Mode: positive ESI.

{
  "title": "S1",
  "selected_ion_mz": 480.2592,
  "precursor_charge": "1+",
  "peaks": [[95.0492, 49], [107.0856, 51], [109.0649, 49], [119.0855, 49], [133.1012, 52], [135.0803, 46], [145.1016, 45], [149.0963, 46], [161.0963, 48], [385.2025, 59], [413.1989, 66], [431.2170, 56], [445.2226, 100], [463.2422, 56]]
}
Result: Fragment formulas: 445.2226 C25H33O7+, 385.2025 C23H29O5+, 133.1012 C10H13+, 107.0856 C8H11+. Tentative composition C25H38NO8+. RT 8.9 min.

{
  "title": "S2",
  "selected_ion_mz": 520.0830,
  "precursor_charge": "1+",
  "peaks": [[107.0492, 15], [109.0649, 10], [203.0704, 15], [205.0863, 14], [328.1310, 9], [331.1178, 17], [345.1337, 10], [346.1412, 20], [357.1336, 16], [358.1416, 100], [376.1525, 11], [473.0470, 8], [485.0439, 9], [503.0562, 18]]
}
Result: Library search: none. Ranked ion formulas (unconfirmed): C25H23KNO7S+ (91% of fragment height). Precursor loses NH3 to 503.0562. By mass alone: 109.0649 C7H9O+, 107.0492 C7H7O+. RT 9.0 min.

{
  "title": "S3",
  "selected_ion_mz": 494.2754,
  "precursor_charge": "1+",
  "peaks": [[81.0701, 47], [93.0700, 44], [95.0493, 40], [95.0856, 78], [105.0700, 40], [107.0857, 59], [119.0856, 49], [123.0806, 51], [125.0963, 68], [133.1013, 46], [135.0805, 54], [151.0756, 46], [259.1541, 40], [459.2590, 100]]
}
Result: Fragment formulas: 135.0805 C9H11O+, 125.0963 C8H13O+, 123.0806 C8H11O+, 119.0856 C9H11+, 107.0857 C8H11+, 95.0856 C7H11+. Tentative composition C26H40NO8+. RT 9.3 min.

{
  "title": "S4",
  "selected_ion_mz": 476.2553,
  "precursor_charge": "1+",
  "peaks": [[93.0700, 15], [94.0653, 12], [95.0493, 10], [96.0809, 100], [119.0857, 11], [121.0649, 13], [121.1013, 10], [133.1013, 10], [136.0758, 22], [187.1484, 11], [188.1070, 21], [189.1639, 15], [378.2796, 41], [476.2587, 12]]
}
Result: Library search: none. Ranked ion formulas (unconfirmed): C26H39NO5P+ (100% of fragment height). Precursor loses H3PO4 to 378.2796. By mass alone: 136.0758 C8H10NO+, 96.0809 C6H10N+, 93.0700 C7H9+. RT 9.6 min.

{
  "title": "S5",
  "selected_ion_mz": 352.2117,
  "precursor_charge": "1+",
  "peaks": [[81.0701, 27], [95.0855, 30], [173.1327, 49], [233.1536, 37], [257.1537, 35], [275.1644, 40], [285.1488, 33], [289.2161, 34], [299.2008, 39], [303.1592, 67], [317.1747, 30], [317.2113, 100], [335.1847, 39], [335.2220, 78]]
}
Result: Assigned ions: 335.1847 C19H27O5+, 303.1592 C18H23O4+, 275.1644 C17H23O3+, 257.1537 C17H21O2+, 233.1536 C15H21O2+, 173.1327 C13H17+. Ion C19H30NO5+, likely [M+NH4]+ of C19H26O5; structure open. RT 10.0 min.

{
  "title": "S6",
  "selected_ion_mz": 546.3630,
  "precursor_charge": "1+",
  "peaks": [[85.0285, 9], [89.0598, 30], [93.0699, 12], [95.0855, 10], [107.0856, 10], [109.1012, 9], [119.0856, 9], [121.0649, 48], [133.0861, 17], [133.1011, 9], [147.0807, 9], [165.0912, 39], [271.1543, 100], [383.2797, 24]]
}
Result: Assigned ions: 383.2797 C22H39O5+, 271.1543 C14H23O5+, 165.0912 C10H13O2+, 133.0861 C6H13O3+, 121.0649 C8H9O+, 89.0598 C4H9O2+. Ion C28H52NO9+, likely [M+NH4]+ of C28H48O9; structure open. RT 10.1 min.

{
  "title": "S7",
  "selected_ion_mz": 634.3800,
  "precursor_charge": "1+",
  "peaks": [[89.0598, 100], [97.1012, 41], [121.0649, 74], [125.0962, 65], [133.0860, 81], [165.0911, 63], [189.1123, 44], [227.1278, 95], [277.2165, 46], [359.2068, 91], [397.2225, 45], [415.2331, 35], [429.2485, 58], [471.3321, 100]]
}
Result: Main product ions: 471.3321 C26H47O7+, 89.0598 C4H9O2+. Tentative composition C31H56NO12+. RT 10.1 min.

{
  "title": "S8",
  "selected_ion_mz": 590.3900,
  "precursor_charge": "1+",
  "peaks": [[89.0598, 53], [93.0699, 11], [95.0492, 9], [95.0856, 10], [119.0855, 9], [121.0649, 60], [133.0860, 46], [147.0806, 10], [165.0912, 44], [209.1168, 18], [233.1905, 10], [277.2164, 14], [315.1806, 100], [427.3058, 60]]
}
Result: Fragments: 427.3058 C24H43O6+, 315.1806 C16H27O6+, 165.0912 C10H13O2+, 133.0860 C6H13O3+, 121.0649 C8H9O+, 89.0598 C4H9O2+. Tentative composition C30H56NO10+. RT 10.1 min.

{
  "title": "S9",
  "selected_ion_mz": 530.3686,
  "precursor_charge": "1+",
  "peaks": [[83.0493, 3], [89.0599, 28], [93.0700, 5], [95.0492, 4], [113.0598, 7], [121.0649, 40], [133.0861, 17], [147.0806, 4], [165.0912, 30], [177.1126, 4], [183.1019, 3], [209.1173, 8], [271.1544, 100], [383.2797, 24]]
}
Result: Main product ions: 271.1544 C14H23O5+, 121.0649 C8H9O+. Tentative composition C28H52NO8+. RT 10.3 min.

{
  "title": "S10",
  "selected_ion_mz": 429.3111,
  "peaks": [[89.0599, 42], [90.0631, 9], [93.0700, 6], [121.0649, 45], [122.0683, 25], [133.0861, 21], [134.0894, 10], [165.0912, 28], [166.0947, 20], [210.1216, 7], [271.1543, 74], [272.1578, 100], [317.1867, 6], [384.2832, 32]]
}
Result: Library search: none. Formula: undetermined. By mass alone: 165.0912 C10H13O2+, 121.0649 C8H9O+, 89.0599 C4H9O2+. RT 10.5 min.

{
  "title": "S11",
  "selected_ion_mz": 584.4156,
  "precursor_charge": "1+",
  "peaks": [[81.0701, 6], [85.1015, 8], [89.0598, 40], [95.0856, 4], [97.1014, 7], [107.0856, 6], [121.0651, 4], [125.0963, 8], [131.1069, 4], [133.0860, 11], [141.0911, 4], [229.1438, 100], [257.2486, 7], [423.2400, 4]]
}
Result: Peaks explained: 229.1438 C12H21O4+, 125.0963 C8H13O+, 85.1015 C6H13+. Tentative composition C32H58NO8+. RT 11.3 min.

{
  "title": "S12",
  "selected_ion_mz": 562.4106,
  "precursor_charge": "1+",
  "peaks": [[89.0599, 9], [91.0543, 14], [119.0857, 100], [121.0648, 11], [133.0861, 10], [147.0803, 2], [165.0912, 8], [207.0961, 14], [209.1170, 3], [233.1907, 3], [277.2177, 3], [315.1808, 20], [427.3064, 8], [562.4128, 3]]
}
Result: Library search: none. Ranked ion formulas (unconfirmed): C33H56NO6+ (85% of fragment height). If C33H56NO6+: fragment formulas: 427.3064 C24H43O6+, 315.1808 C16H27O6+, 165.0912 C10H13O2+, 121.0648 C8H9O+, 119.0857 C9H11+, 91.0543 C7H7+. RT 11.4 min.

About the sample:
Source given for the study: environmental samples
Instrument: Q Exactive
Study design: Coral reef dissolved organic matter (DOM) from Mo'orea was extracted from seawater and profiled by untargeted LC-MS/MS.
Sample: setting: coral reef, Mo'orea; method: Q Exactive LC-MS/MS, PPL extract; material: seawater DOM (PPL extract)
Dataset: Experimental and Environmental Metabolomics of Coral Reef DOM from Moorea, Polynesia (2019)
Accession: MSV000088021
